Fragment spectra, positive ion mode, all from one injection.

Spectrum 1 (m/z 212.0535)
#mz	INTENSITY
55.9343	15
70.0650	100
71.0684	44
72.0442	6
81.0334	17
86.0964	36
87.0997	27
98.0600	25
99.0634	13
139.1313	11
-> Low-mass fragments fit 98.0600 C5H8NO+, 81.0334 C5H5O+, 72.0442 C3H6NO+, 70.0650 C4H8N+. Possible markers: 70.0650 (proline immonium). Elutes at 1.0 min.

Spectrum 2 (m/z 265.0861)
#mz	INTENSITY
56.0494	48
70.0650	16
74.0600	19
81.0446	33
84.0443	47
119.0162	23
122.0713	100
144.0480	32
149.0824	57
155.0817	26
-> Best ion formula, uncertain: C9H17N2O5S+. Class: Carboxylic acids and derivatives. A better scan would help confirm this. (p = 0.88). Elutes at 1.0 min.
Assigned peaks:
- 56.0494 C3H6N+
- 70.0650 C4H8N+ (loss of C5H9NO5S)
- 74.0600 C3H8NO+ (loss of C6H9NO4S)
- 81.0446 C4H5N2+ (loss of C5H12O5S)
- 84.0443 C4H6NO+ (loss of C5H11NO4S)
- 119.0162 C4H7O2S+ (loss of C5H10N2O3)
- 144.0480 C6H10NOS+ (loss of C3H7NO4)
- 155.0817 C7H11N2O2+ (loss of C2H6O3S)

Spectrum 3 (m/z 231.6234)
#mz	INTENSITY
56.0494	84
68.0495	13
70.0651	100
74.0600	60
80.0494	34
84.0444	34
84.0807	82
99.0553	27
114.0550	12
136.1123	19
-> Not annotated. Elutes at 1.0 min.

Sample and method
Organism or sample type: Escherichia coli
Instrument: Orbitrap ID-X
Sample metadata: method: Orbitrap ID-X LC-MS/MS; extract: XAD resin; medium: M20
Dataset: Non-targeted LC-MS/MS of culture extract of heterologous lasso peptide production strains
